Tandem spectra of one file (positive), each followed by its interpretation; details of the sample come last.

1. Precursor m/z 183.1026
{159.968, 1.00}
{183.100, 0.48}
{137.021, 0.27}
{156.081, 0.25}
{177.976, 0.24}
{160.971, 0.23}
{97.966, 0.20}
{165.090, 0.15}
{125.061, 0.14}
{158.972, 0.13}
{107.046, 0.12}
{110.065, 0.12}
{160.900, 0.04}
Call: Tentative composition C10H15O3+. This scan alone may not settle the call. Some main peaks are unassigned, so the spectrum may be mixed. RT 1.8 min.

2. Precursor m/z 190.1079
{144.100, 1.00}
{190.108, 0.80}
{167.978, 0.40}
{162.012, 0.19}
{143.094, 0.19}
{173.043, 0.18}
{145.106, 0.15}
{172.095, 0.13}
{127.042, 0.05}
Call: The ion is C8H16NO4+. This scan alone may not settle the call. RT 1.9 min.

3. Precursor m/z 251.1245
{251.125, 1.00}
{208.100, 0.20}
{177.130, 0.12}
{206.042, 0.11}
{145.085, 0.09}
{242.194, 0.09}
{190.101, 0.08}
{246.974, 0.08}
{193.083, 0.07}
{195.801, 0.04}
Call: Tentative composition C12H20NaO4+. This scan alone may not settle the call. RT 1.9 min.

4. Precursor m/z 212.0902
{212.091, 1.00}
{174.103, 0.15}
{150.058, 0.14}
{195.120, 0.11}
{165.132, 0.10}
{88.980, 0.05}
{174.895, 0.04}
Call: The ion is C8H15NNaO4+. This ion alone may not settle the call. RT 1.9 min.

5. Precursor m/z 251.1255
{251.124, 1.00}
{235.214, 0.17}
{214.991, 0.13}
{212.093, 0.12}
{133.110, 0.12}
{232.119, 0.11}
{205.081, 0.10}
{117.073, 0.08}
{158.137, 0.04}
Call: Tentative composition C12H20NaO4+. This scan alone may not settle the call. RT 1.9 min.

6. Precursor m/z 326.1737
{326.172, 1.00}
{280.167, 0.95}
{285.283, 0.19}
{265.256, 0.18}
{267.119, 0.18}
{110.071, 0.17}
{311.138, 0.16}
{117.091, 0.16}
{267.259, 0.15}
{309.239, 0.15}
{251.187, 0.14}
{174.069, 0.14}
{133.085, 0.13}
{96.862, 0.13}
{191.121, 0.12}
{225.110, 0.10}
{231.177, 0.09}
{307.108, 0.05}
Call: Mass differences fit CH2O2 to 280.167. Candidate ion formulas, none certain: C12H28N3O5S+, score 0.11. RT 1.9 min.

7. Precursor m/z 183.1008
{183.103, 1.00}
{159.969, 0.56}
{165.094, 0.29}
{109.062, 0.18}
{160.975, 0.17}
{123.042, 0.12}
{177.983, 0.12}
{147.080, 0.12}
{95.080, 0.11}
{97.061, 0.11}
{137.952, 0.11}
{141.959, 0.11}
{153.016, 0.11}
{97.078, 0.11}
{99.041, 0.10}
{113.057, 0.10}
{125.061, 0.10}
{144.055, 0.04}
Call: Tentative composition C10H15O3+. Some main peaks are unassigned, so the spectrum may be mixed. RT 2.0 min.

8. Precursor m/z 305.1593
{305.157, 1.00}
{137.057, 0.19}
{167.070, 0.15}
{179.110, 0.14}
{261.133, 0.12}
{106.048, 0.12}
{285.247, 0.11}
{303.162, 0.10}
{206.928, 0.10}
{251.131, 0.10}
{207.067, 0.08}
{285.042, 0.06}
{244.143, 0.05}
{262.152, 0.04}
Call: Tentative composition C12H26NaO7+. This ion alone may not settle the call. RT 2.0 min.

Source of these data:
Organism or sample type: Homo sapiens
Mass spectrometer: maXis
Preparation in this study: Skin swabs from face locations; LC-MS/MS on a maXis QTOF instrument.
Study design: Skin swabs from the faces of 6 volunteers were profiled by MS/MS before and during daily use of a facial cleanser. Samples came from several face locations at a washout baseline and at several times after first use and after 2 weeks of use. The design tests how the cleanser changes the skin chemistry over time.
Time: day 14, 24 hours after use
Material: facial skin swab
Treatment: Colgate facial cleanser
Data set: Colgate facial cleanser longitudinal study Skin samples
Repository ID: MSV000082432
